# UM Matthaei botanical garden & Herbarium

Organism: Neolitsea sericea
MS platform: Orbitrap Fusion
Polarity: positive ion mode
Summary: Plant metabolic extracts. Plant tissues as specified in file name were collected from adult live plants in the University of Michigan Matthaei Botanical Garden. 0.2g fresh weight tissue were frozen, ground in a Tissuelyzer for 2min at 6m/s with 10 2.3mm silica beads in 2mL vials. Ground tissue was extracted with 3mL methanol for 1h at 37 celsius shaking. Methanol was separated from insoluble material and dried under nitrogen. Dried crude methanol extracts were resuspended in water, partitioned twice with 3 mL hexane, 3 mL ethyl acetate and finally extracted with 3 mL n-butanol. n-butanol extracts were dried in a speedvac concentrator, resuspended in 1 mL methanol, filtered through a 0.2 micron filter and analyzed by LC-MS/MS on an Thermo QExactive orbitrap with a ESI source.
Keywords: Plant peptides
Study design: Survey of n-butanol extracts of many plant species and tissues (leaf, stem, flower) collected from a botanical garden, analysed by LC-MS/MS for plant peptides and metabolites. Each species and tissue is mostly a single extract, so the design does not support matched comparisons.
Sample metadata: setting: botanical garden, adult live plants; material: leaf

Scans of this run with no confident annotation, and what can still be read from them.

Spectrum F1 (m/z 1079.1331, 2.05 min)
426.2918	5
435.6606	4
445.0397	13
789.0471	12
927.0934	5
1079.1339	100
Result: [M+Na]+ of C49H36O27; best candidate, uncertain: O=C1OCC(O)C(C2OC(=O)c3cc(O)c(O)c(O)c3-c3c(O)c(O)c(O)c4c3C(=O)OC2C4c2c(O)cc(O)c3c2OC(c2ccc(O)c(O)c2)C(O)C3)OC(=O)c2cc(O)c(O)c(O)c2-c2c1cc(O)c(O)c2O. (p = 0.54).
Peaks:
  445.0397 C20H13O12+
  1079.1339 C49H36NaO27+ (precursor)
Ranked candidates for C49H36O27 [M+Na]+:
  O=C1OCC(O)C(C2OC(=O)c3cc(O)c(O)c(O)c3-c3c(O)c(O)c(O)c4c3C(=O)OC2C4c2c(O)cc(O)c3c2OC(c2ccc(O)c(O)c2)C(O)C3)OC(=O)c2cc(O)c(O)c(O)c2-c2c1cc(O)c(O)c2O: 0.54
  O=C1OCC(O)C(C2OC(=O)c3cc(O)c(O)c(O)c3-c3c(O)c(O)c(O)c4c3C(=O)OC2C4c2c(O)cc3c(c2O)CC(O)C(c2ccc(O)c(O)c2)O3)OC(=O)c2cc(O)c(O)c(O)c2-c2c1cc(O)c(O)c2O: 0.04
  not listed: 0.42

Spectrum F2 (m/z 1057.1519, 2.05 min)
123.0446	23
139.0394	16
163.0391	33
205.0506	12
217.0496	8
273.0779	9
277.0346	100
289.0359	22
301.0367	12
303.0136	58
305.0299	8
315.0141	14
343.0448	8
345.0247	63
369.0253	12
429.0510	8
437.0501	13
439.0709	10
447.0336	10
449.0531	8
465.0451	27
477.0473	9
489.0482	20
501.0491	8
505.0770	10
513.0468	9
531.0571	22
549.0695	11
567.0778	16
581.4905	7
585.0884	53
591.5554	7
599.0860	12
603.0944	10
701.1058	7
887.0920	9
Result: [M+H]+ of C49H36O27; a weak lead is O=C1OCC(O)C(C2OC(=O)c3cc(O)c(O)c(O)c3-c3c(O)c(O)c(O)c4c3C(=O)OC2C4c2c(O)cc(O)c3c2OC(c2ccc(O)c(O)c2)C(O)C3)OC(=O)c2cc(O)c(O)c(O)c2-c2c1cc(O)c(O)c2O or something close to it. (p = 0.52).
Peaks:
  123.0446 C7H7O2+
  139.0394 C7H7O3+
  163.0391 C9H7O3+
  205.0506 C11H9O4+
  217.0496 C12H9O4+
  277.0346 C13H9O7+
  305.0299 C14H9O8+
  343.0448 C17H11O8+
  345.0247 C16H9O9+
  429.0510 C13H17O16+
  437.0501 C22H13O10+
  439.0709 C15H19O15+
  465.0451 C23H13O11+
  505.0770 C26H17O11+
  585.0884 C27H21O15+
  603.0944 C34H19O11+
  887.0920 C41H27O23+
Ranked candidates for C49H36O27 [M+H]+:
  O=C1OCC(O)C(C2OC(=O)c3cc(O)c(O)c(O)c3-c3c(O)c(O)c(O)c4c3C(=O)OC2C4c2c(O)cc(O)c3c2OC(c2ccc(O)c(O)c2)C(O)C3)OC(=O)c2cc(O)c(O)c(O)c2-c2c1cc(O)c(O)c2O: 0.12
  O=C1OCC(O)C(C2OC(=O)c3cc(O)c(O)c(O)c3-c3c(O)c(O)c(O)c4c3C(=O)OC2C4c2c(O)cc3c(c2O)CC(O)C(c2ccc(O)c(O)c2)O3)OC(=O)c2cc(O)c(O)c(O)c2-c2c1cc(O)c(O)c2O: 0.06
  not listed: 0.82

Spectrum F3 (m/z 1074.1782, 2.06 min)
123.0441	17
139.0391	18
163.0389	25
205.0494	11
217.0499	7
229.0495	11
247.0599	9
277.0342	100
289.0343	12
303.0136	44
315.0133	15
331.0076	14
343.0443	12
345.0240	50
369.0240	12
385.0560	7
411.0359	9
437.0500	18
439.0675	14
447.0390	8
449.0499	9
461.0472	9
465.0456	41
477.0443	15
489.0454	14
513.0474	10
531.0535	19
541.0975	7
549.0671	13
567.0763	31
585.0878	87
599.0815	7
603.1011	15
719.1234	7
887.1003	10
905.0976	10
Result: [M+NH4]+ of C49H36O27; a weak lead is O=C1OCC(O)C(C2OC(=O)c3cc(O)c(O)c(O)c3-c3c(O)c(O)c(O)c4c3C(=O)OC2C4c2c(O)cc(O)c3c2OC(c2ccc(O)c(O)c2)C(O)C3)OC(=O)c2cc(O)c(O)c(O)c2-c2c1cc(O)c(O)c2O or something close to it. (p = 0.51).
Peaks:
  123.0441 C7H7O2+
  139.0391 C7H7O3+
  163.0389 C9H7O3+
  205.0494 C11H9O4+
  217.0499 C12H9O4+
  229.0495 C13H9O4+
  247.0599 C13H11O5+
  277.0342 C13H9O7+
  289.0343 C14H9O7+
  343.0443 C17H11O8+
  345.0240 C16H9O9+
  385.0560 C19H13O9+
  411.0359 C20H11O10+
  437.0500 C22H13O10+
  439.0675 C22H15O10+
  449.0499 C23H13O10+
  465.0456 C23H13O11+
  489.0454 C25H13O11+
  599.0815 C31H19O13+
  603.1011 C30H21NO13+•
  719.1234 C35H27O17+
Ranked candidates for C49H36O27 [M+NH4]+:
  O=C1OCC(O)C(C2OC(=O)c3cc(O)c(O)c(O)c3-c3c(O)c(O)c(O)c4c3C(=O)OC2C4c2c(O)cc(O)c3c2OC(c2ccc(O)c(O)c2)C(O)C3)OC(=O)c2cc(O)c(O)c(O)c2-c2c1cc(O)c(O)c2O: 0.19
  O=C1OCC(O)C(C2OC(=O)c3cc(O)c(O)c(O)c3-c3c(O)c(O)c(O)c4c3C(=O)OC2C4c2c(O)cc3c(c2O)CC(O)C(c2ccc(O)c(O)c2)O3)OC(=O)c2cc(O)c(O)c(O)c2-c2c1cc(O)c(O)c2O: 0.03
  not listed: 0.78

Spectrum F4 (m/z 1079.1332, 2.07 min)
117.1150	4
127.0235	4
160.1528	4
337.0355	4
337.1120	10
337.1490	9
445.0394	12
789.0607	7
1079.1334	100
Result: Ion formula probably C49H36NaO27+. This scan alone may not settle the call.

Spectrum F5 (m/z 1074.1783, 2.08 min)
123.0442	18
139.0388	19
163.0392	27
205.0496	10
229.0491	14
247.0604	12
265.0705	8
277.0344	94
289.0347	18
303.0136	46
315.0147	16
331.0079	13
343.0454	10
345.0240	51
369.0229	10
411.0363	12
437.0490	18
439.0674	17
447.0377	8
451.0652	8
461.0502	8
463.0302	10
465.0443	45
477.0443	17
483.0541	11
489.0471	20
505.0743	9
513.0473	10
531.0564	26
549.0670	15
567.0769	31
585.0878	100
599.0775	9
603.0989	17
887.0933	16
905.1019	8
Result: Ion formula probably C49H40NO27+. (p = 0.83).
Peaks:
  123.0442 C7H7O2+
  139.0388 C7H7O3+
  163.0392 C9H7O3+
  205.0496 C11H9O4+
  229.0491 C13H9O4+
  247.0604 C13H11O5+
  265.0705 C13H13O6+
  277.0344 C13H9O7+
  289.0347 C14H9O7+
  343.0454 C17H11O8+
  345.0240 C16H9O9+
  439.0674 C22H15O10+
  451.0652 C23H15O10+
  461.0502 C24H13O10+
  489.0471 C25H13O11+
  603.0989 C27H23O16+
  887.0933 C41H27O23+

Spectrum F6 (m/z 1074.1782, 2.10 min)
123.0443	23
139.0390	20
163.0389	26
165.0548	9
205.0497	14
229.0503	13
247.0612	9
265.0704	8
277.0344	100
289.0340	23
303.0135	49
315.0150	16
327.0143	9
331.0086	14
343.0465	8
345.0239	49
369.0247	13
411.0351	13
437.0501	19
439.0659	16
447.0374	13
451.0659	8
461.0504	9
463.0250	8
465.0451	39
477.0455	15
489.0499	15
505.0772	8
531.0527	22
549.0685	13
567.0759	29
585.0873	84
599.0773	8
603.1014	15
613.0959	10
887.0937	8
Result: [M+NH4]+ of C49H36O27; a weak lead is O=C1OCC(O)C(C2OC(=O)c3cc(O)c(O)c(O)c3-c3c(O)c(O)c(O)c4c3C(=O)OC2C4c2c(O)cc(O)c3c2OC(c2ccc(O)c(O)c2)C(O)C3)OC(=O)c2cc(O)c(O)c(O)c2-c2c1cc(O)c(O)c2O or something close to it. (p = 0.51).
Peaks:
  123.0443 C7H7O2+
  139.0390 C7H7O3+
  163.0389 C9H7O3+
  165.0548 C9H9O3+
  205.0497 C11H9O4+
  229.0503 C13H9O4+
  247.0612 C13H11O5+
  265.0704 C13H13O6+
  277.0344 C13H9O7+
  289.0340 C14H9O7+
  345.0239 C16H9O9+
  411.0351 C20H11O10+
  437.0501 C22H13O10+
  439.0659 C22H15O10+
  451.0659 C23H15O10+
  461.0504 C24H13O10+
  465.0451 C23H13O11+
  477.0455 C24H13O11+
  505.0772 C26H17O11+
  603.1014 C30H21NO13+•
  887.0937 C41H27O23+
Ranked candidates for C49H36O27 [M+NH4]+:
  O=C1OCC(O)C(C2OC(=O)c3cc(O)c(O)c(O)c3-c3c(O)c(O)c(O)c4c3C(=O)OC2C4c2c(O)cc(O)c3c2OC(c2ccc(O)c(O)c2)C(O)C3)OC(=O)c2cc(O)c(O)c(O)c2-c2c1cc(O)c(O)c2O: 0.19
  O=C1OCC(O)C(C2OC(=O)c3cc(O)c(O)c(O)c3-c3c(O)c(O)c(O)c4c3C(=O)OC2C4c2c(O)cc3c(c2O)CC(O)C(c2ccc(O)c(O)c2)O3)OC(=O)c2cc(O)c(O)c(O)c2-c2c1cc(O)c(O)c2O: 0.03
  not listed: 0.78

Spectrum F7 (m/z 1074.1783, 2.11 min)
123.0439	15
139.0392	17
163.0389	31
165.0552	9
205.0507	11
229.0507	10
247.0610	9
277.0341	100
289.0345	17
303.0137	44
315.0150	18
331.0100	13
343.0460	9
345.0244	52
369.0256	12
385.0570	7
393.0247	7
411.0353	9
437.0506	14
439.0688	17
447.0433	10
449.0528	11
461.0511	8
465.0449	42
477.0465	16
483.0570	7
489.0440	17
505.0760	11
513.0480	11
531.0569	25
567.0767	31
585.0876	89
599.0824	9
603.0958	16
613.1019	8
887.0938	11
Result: [M+NH4]+ of C49H36O27; a weak lead is O=C1OCC(O)C(C2OC(=O)c3cc(O)c(O)c(O)c3-c3c(O)c(O)c(O)c4c3C(=O)OC2C4c2c(O)cc(O)c3c2OC(c2ccc(O)c(O)c2)C(O)C3)OC(=O)c2cc(O)c(O)c(O)c2-c2c1cc(O)c(O)c2O or something close to it. (p = 0.51).
Peaks:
  123.0439 C7H7O2+
  139.0392 C7H7O3+
  163.0389 C9H7O3+
  165.0552 C9H9O3+
  205.0507 C11H9O4+
  229.0507 C13H9O4+
  247.0610 C13H11O5+
  277.0341 C13H9O7+
  289.0345 C14H9O7+
  343.0460 C17H11O8+
  345.0244 C16H9O9+
  411.0353 C20H11O10+
  437.0506 C22H13O10+
  439.0688 C25H13NO7+•
  461.0511 C24H13O10+
  465.0449 C23H13O11+
  477.0465 C24H13O11+
  483.0570 C23H15O12+
  599.0824 C31H19O13+
  887.0938 C41H27O23+
Ranked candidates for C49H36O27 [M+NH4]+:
  O=C1OCC(O)C(C2OC(=O)c3cc(O)c(O)c(O)c3-c3c(O)c(O)c(O)c4c3C(=O)OC2C4c2c(O)cc(O)c3c2OC(c2ccc(O)c(O)c2)C(O)C3)OC(=O)c2cc(O)c(O)c(O)c2-c2c1cc(O)c(O)c2O: 0.19
  O=C1OCC(O)C(C2OC(=O)c3cc(O)c(O)c(O)c3-c3c(O)c(O)c(O)c4c3C(=O)OC2C4c2c(O)cc3c(c2O)CC(O)C(c2ccc(O)c(O)c2)O3)OC(=O)c2cc(O)c(O)c(O)c2-c2c1cc(O)c(O)c2O: 0.03
  not listed: 0.78

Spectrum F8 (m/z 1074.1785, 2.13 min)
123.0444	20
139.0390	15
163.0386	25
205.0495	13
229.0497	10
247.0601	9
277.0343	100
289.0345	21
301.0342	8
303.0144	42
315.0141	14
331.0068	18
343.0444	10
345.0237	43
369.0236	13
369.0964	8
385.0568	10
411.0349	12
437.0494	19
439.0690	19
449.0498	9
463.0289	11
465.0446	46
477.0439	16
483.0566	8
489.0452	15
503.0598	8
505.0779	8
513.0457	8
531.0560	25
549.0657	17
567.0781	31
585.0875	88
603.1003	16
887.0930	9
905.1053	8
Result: Ion formula probably C49H40NO27+. (p = 0.83).
Peaks:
  123.0444 C7H7O2+
  139.0390 C7H7O3+
  163.0386 C9H7O3+
  205.0495 C11H9O4+
  229.0497 C13H9O4+
  247.0601 C13H11O5+
  277.0343 C13H9O7+
  289.0345 C14H9O7+
  301.0342 C15H9O7+
  343.0444 C17H11O8+
  345.0237 C16H9O9+
  369.0964 C20H17O7+
  385.0568 C19H13O9+
  411.0349 C20H11O10+
  437.0494 C22H13O10+
  439.0690 C25H13NO7+•
  483.0566 C23H15O12+
  489.0452 C25H13O11+
  505.0779 C26H17O11+
  603.1003 C27H23O16+
  887.0930 C41H27O23+
  905.1053 C41H29O24+

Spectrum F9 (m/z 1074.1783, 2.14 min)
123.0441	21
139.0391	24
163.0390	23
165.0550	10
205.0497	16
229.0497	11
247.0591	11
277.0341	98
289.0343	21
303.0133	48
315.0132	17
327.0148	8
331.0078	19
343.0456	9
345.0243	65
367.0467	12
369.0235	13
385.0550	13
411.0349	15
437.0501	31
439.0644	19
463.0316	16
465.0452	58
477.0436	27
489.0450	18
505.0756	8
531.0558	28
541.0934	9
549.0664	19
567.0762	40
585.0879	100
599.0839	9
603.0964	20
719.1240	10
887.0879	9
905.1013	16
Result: Ion formula probably C49H40NO27+. Class: Tannins. (p = 0.83).
Peaks:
  123.0441 C7H7O2+
  139.0391 C7H7O3+
  163.0390 C9H7O3+
  165.0550 C9H9O3+
  205.0497 C11H9O4+
  229.0497 C13H9O4+
  277.0341 C13H9O7+
  289.0343 C14H9O7+
  343.0456 C17H11O8+
  345.0243 C16H9O9+
  385.0550 C19H13O9+
  411.0349 C20H11O10+
  437.0501 C22H13O10+
  465.0452 C23H13O11+
  489.0450 C25H13O11+
  599.0839 C31H19O13+
  719.1240 C35H27O17+

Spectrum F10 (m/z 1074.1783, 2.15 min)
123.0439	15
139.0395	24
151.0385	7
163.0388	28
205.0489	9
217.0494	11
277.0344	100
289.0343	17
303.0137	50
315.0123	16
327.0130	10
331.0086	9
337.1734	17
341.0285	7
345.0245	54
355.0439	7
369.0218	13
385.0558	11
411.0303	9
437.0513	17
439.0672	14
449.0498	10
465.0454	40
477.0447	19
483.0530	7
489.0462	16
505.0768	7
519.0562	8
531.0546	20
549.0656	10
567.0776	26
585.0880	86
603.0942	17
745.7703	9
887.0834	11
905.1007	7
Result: [M+NH4]+ of C49H36O27; a weak lead is O=C1OCC(O)C(C2OC(=O)c3cc(O)c(O)c(O)c3-c3c(O)c(O)c(O)c4c3C(=O)OC2C4c2c(O)cc(O)c3c2OC(c2ccc(O)c(O)c2)C(O)C3)OC(=O)c2cc(O)c(O)c(O)c2-c2c1cc(O)c(O)c2O or something close to it. Class: Tannins. (p = 0.51).
Peaks:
  123.0439 C7H7O2+
  139.0395 C7H7O3+
  151.0385 C8H7O3+
  163.0388 C9H7O3+
  205.0489 C11H9O4+
  217.0494 C12H9O4+
  277.0344 C13H9O7+
  289.0343 C14H9O7+
  341.0285 C17H9O8+
  345.0245 C16H9O9+
  385.0558 C19H13O9+
  437.0513 C22H13O10+
  439.0672 C22H15O10+
  465.0454 C23H13O11+
  489.0462 C25H13O11+
  505.0768 C26H17O11+
  519.0562 C26H15O12+
  603.0942 C34H19O11+
  887.0834 C40H25NO23+•
Ranked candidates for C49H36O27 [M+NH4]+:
  O=C1OCC(O)C(C2OC(=O)c3cc(O)c(O)c(O)c3-c3c(O)c(O)c(O)c4c3C(=O)OC2C4c2c(O)cc(O)c3c2OC(c2ccc(O)c(O)c2)C(O)C3)OC(=O)c2cc(O)c(O)c(O)c2-c2c1cc(O)c(O)c2O: 0.19
  O=C1OCC(O)C(C2OC(=O)c3cc(O)c(O)c(O)c3-c3c(O)c(O)c(O)c4c3C(=O)OC2C4c2c(O)cc3c(c2O)CC(O)C(c2ccc(O)c(O)c2)O3)OC(=O)c2cc(O)c(O)c(O)c2-c2c1cc(O)c(O)c2O: 0.03
  not listed: 0.78

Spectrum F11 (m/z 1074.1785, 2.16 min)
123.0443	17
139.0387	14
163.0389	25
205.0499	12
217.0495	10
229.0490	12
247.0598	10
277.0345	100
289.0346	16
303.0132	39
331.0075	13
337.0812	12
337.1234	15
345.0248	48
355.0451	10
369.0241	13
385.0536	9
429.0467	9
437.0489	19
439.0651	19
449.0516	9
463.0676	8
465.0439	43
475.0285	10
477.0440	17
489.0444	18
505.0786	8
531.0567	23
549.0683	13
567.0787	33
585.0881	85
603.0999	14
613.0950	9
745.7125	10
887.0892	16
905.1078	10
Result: Ion formula probably C49H40NO27+. (p = 0.83).
Peaks:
  123.0443 C7H7O2+
  139.0387 C7H7O3+
  163.0389 C9H7O3+
  205.0499 C11H9O4+
  217.0495 C12H9O4+
  229.0490 C13H9O4+
  247.0598 C13H11O5+
  277.0345 C13H9O7+
  289.0346 C14H9O7+
  337.1234 C24H17O2+
  345.0248 C16H9O9+
  355.0451 C18H11O8+
  429.0467 C20H13O11+
  439.0651 C22H15O10+
  449.0516 C23H13O10+
  463.0676 C24H15O10+
  603.0999 C27H23O16+

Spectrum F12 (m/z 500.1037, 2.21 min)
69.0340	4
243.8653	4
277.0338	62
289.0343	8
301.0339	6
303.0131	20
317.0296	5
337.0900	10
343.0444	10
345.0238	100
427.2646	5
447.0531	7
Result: Ion C20H22NO14+, likely [M+NH4]+ of C20H18O14; structure open. Much of the strong signal is not assigned to this ion.

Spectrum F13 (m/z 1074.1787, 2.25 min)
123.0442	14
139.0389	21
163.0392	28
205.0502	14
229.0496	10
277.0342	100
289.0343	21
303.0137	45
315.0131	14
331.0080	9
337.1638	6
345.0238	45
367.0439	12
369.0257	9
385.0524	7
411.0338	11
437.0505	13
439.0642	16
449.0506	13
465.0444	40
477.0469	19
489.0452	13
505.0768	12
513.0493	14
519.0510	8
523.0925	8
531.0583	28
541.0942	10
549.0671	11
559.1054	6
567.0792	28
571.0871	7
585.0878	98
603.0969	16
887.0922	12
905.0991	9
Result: Ion formula probably C49H40NO27+. Class: Tannins. (p = 0.83).
Peaks:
  123.0442 C7H7O2+
  139.0389 C7H7O3+
  163.0392 C9H7O3+
  205.0502 C11H9O4+
  229.0496 C13H9O4+
  277.0342 C13H9O7+
  289.0343 C14H9O7+
  345.0238 C16H9O9+
  411.0338 C20H11O10+
  437.0505 C22H13O10+
  449.0506 C23H13O10+
  477.0469 C24H13O11+
  489.0452 C25H13O11+
  505.0768 C26H17O11+
  603.0969 C27H23O16+
  887.0922 C41H27O23+

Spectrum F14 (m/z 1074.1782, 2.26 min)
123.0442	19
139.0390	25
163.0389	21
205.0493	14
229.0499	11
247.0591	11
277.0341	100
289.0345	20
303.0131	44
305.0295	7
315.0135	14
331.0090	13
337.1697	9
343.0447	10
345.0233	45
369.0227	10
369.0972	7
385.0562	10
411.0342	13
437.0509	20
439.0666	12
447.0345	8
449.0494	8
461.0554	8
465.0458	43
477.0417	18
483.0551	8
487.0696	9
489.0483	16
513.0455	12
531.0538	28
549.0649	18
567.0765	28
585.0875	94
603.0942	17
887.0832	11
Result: [M+NH4]+ of C49H36O27; a weak lead is O=C1OCC(O)C(C2OC(=O)c3cc(O)c(O)c(O)c3-c3c(O)c(O)c(O)c4c3C(=O)OC2C4c2c(O)cc(O)c3c2OC(c2ccc(O)c(O)c2)C(O)C3)OC(=O)c2cc(O)c(O)c(O)c2-c2c1cc(O)c(O)c2O or something close to it. (p = 0.51).
Peaks:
  123.0442 C7H7O2+
  139.0390 C7H7O3+
  163.0389 C9H7O3+
  205.0493 C11H9O4+
  229.0499 C13H9O4+
  277.0341 C13H9O7+
  289.0345 C14H9O7+
  305.0295 C14H9O8+
  343.0447 C17H11O8+
  345.0233 C16H9O9+
  369.0972 C20H17O7+
  385.0562 C19H13O9+
  411.0342 C20H11O10+
  437.0509 C22H13O10+
  439.0666 C22H15O10+
  461.0554 C17H17O15+
  465.0458 C23H13O11+
  483.0551 C23H15O12+
  603.0942 C34H19O11+
  887.0832 C40H25NO23+•
Ranked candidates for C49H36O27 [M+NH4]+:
  O=C1OCC(O)C(C2OC(=O)c3cc(O)c(O)c(O)c3-c3c(O)c(O)c(O)c4c3C(=O)OC2C4c2c(O)cc(O)c3c2OC(c2ccc(O)c(O)c2)C(O)C3)OC(=O)c2cc(O)c(O)c(O)c2-c2c1cc(O)c(O)c2O: 0.19
  O=C1OCC(O)C(C2OC(=O)c3cc(O)c(O)c(O)c3-c3c(O)c(O)c(O)c4c3C(=O)OC2C4c2c(O)cc3c(c2O)CC(O)C(c2ccc(O)c(O)c2)O3)OC(=O)c2cc(O)c(O)c(O)c2-c2c1cc(O)c(O)c2O: 0.03
  not listed: 0.78

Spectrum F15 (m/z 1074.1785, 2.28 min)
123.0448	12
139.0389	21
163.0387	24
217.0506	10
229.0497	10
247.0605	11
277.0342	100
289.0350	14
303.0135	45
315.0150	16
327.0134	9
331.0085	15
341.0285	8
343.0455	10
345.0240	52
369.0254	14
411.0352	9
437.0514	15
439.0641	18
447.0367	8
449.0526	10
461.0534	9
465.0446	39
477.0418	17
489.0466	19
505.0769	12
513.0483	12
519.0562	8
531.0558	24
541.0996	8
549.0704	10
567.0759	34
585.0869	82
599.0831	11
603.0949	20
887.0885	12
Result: Ion formula probably C49H40NO27+. Class: Tannins. (p = 0.83).
Peaks:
  123.0448 C7H7O2+
  139.0389 C7H7O3+
  163.0387 C9H7O3+
  217.0506 C12H9O4+
  229.0497 C13H9O4+
  247.0605 C13H11O5+
  277.0342 C13H9O7+
  289.0350 C14H9O7+
  341.0285 C17H9O8+
  343.0455 C17H11O8+
  345.0240 C16H9O9+
  411.0352 C20H11O10+
  437.0514 C22H13O10+
  489.0466 C25H13O11+
  505.0769 C26H17O11+
  519.0562 C26H15O12+
  599.0831 C31H19O13+

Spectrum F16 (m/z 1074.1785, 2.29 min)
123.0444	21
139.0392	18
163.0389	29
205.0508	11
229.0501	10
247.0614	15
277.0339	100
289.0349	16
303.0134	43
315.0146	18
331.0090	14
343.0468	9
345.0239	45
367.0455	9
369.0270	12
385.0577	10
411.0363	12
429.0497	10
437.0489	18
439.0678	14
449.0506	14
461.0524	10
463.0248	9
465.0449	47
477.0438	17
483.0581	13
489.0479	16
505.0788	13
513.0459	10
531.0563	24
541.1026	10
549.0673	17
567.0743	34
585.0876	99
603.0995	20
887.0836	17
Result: [M+NH4]+ of C49H36O27; a weak lead is O=C1OCC(O)C(C2OC(=O)c3cc(O)c(O)c(O)c3-c3c(O)c(O)c(O)c4c3C(=O)OC2C4c2c(O)cc(O)c3c2OC(c2ccc(O)c(O)c2)C(O)C3)OC(=O)c2cc(O)c(O)c(O)c2-c2c1cc(O)c(O)c2O or something close to it. (p = 0.51).
Peaks:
  123.0444 C7H7O2+
  139.0392 C7H7O3+
  163.0389 C9H7O3+
  229.0501 C13H9O4+
  277.0339 C13H9O7+
  289.0349 C14H9O7+
  345.0239 C16H9O9+
  367.0455 C19H11O8+
  411.0363 C20H11O10+
  439.0678 C25H13NO7+•
  449.0506 C23H13O10+
  465.0449 C23H13O11+
  505.0788 C29H15NO8+•
  603.0995 C27H23O16+
  887.0836 C40H25NO23+•
Ranked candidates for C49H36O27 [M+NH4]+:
  O=C1OCC(O)C(C2OC(=O)c3cc(O)c(O)c(O)c3-c3c(O)c(O)c(O)c4c3C(=O)OC2C4c2c(O)cc(O)c3c2OC(c2ccc(O)c(O)c2)C(O)C3)OC(=O)c2cc(O)c(O)c(O)c2-c2c1cc(O)c(O)c2O: 0.19
  O=C1OCC(O)C(C2OC(=O)c3cc(O)c(O)c(O)c3-c3c(O)c(O)c(O)c4c3C(=O)OC2C4c2c(O)cc3c(c2O)CC(O)C(c2ccc(O)c(O)c2)O3)OC(=O)c2cc(O)c(O)c(O)c2-c2c1cc(O)c(O)c2O: 0.03
  not listed: 0.78
